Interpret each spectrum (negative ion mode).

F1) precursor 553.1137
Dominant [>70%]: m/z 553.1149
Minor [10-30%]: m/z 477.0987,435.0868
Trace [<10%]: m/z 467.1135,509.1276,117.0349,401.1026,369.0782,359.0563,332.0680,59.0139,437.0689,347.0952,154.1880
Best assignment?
Precursor loses C3H2O3 to 467.1135. By mass alone: 59.0139 C2H3O2-. No confident formula. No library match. Collision energy 27.5.

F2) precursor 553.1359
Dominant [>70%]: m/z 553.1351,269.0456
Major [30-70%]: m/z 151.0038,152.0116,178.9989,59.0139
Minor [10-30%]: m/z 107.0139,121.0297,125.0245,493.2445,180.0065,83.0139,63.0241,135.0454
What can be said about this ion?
Ion C28H25O12-, likely [M-H]- of C28H26O12; structure open. Collision energy 27.5.
Assigned peaks: 553.1351: C28H25O12- (precursor); 269.0456: C15H9O5-; 152.0116: C7H4O4-•; 135.0454: C8H7O2-; 125.0245: C6H5O3-; 121.0297: C7H5O2-; 83.0139: C4H3O2-; 63.0241: C5H3-; 59.0139: C2H3O2-

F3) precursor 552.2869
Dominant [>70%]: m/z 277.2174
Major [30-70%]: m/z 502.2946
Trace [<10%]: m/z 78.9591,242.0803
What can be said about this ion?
Tentatively the lipid LPC 18:3 (C26H48NO7P, [M+Cl]-). Collision energy 27.5.
Assigned peaks: 277.2174: C18H29O2-

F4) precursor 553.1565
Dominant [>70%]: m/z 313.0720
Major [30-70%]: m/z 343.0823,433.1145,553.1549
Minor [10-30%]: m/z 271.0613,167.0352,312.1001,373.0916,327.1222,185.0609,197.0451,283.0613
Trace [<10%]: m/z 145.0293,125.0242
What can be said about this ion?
Tentatively O=C(c1ccccc1)c1c(O)c(C2OC(CO)C(O)C(O)C2O)c(O)c(C2OC(CO)C(O)C(O)C2O)c1O or a related isomer (C25H30O14, [M-H]-). Collision energy 27.5.
Assigned peaks: 553.1549: C25H29O14- (precursor); 433.1145: C21H21O10-; 343.0823: C18H15O7-; 313.0720: C17H13O6-; 312.1001: C18H16O5-•; 283.0613: C16H11O5-; 271.0613: C15H11O5-; 197.0451: C9H9O5-; 185.0609: C12H9O2-; 167.0352: C8H7O4-; 145.0293: C9H5O2-; 125.0242: C6H5O3-
Ranked candidates for C25H30O14 [M-H]-: O=C(c1ccccc1)c1c(O)c(C2OC(CO)C(O)C(O)C2O)c(O)c(C2OC(CO)C(O)C(O)C2O)c1O, p=0.26; other, p=0.74

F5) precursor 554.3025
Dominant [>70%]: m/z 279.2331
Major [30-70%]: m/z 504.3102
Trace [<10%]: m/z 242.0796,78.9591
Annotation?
Likely the lipid LPC 18:2 (C26H50NO7P, [M+Cl]-). Collision energy 27.5.
Assigned peaks: 279.2331: C18H31O2-

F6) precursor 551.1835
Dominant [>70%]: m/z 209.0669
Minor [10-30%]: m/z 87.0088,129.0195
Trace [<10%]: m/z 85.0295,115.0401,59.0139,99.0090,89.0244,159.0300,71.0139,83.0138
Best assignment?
By mass alone: 129.0195 C5H5O4-, 115.0401 C5H7O3-, 99.0090 C4H3O3-, 89.0244 C3H5O3-, 87.0088 C3H3O3-, 85.0295 C4H5O2-, 59.0139 C2H3O2-. No confident formula. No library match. Collision energy 27.5.

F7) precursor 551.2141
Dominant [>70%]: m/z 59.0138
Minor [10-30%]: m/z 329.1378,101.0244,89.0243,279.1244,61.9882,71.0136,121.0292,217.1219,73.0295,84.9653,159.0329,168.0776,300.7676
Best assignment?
Tentative composition C27H35O12-. Collision energy 27.5.
Assigned peaks: 279.1244: C15H19O5-; 121.0292: C7H5O2-; 101.0244: C4H5O3-; 89.0243: C3H5O3-; 73.0295: C3H5O2-; 71.0136: C3H3O2-; 59.0138: C2H3O2-

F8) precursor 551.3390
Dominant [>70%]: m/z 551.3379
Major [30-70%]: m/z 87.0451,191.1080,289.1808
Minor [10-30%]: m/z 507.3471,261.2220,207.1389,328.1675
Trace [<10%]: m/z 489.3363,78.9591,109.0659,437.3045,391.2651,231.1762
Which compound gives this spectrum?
By mass alone: 109.0659 C7H9O-, 87.0451 C4H7O2-. No confident formula. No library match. Collision energy 27.5.

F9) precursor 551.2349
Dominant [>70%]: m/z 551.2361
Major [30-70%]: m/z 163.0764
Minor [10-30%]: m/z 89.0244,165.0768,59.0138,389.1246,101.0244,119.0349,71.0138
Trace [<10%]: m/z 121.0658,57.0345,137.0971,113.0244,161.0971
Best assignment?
Tentative composition C24H39O14-. Collision energy 27.5.
Assigned peaks: 551.2361: C24H39O14- (precursor); 165.0768: C6H13O5-; 163.0764: C10H11O2-; 161.0971: C11H13O-; 137.0971: C9H13O-; 121.0658: C8H9O-; 119.0349: C4H7O4-; 113.0244: C5H5O3-; 101.0244: C4H5O3-; 89.0244: C3H5O3-; 71.0138: C3H3O2-; 59.0138: C2H3O2-; 57.0345: C3H5O-

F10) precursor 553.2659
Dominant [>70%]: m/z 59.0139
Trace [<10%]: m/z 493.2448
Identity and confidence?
Ion C28H41O11-, likely [M-H]- of C28H42O11; structure open. Collision energy 27.5.
Assigned peaks: 493.2448: C26H37O9-; 59.0139: C2H3O2-

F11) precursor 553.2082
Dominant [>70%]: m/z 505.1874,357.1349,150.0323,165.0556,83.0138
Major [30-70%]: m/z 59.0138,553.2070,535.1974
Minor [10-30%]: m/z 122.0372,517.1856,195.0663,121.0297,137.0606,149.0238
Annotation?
Tentatively Lappaol E, COc1cc(CC2C(=O)OCC2Cc2ccc(OC(CO)C(O)c3ccc(O)c(OC)c3)c(OC)c2)ccc1O or a related isomer (C30H34O10, [M-H]-). Likely class: Furanoid lignans. Collision energy 27.5.
Assigned peaks: 553.2070: C30H33O10- (precursor); 535.1974: C30H31O9-; 505.1874: C29H29O8-; 357.1349: C20H21O6-; 195.0663: C10H11O4-; 165.0556: C9H9O3-; 150.0323: C8H6O3-•; 149.0238: C8H5O3-; 137.0606: C8H9O2-; 122.0372: C7H6O2-•; 121.0297: C7H5O2-; 83.0138: C4H3O2-; 59.0138: C2H3O2-

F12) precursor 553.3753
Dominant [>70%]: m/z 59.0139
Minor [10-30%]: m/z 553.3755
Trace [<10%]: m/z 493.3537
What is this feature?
Tentative composition C31H53O8-. Collision energy 27.5.
Assigned peaks: 553.3755: C31H53O8- (precursor); 59.0139: C2H3O2-

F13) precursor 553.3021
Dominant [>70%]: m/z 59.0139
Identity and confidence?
Tentative composition C29H45O10-. Collision energy 27.5.
Assigned peaks: 59.0139: C2H3O2-

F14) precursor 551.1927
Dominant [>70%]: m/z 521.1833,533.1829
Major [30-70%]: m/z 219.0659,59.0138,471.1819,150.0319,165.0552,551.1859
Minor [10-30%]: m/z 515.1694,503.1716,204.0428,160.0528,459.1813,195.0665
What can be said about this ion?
Ion C30H31O10-, likely [M-H]- of C30H32O10; structure open. Likely class: 2-arylbenzofuran flavonoids. Collision energy 27.5.
Assigned peaks: 533.1829: C30H29O9-; 521.1833: C29H29O9-; 503.1716: C29H27O8-; 471.1819: C29H27O6-; 459.1813: C28H27O6-; 219.0659: C12H11O4-; 204.0428: C11H8O4-•; 195.0665: C10H11O4-; 165.0552: C9H9O3-; 160.0528: C10H8O2-•; 150.0319: C8H6O3-•; 59.0138: C2H3O2-

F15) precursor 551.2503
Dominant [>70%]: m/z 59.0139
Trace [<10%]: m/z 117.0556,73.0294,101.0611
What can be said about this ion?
Tentative composition C28H39O11-. Collision energy 27.5.
Assigned peaks: 117.0556: C5H9O3-; 59.0139: C2H3O2-

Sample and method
Source given for the study: Taxus wallichiana var. chinensis
Acquired on: Q Exactive
Project: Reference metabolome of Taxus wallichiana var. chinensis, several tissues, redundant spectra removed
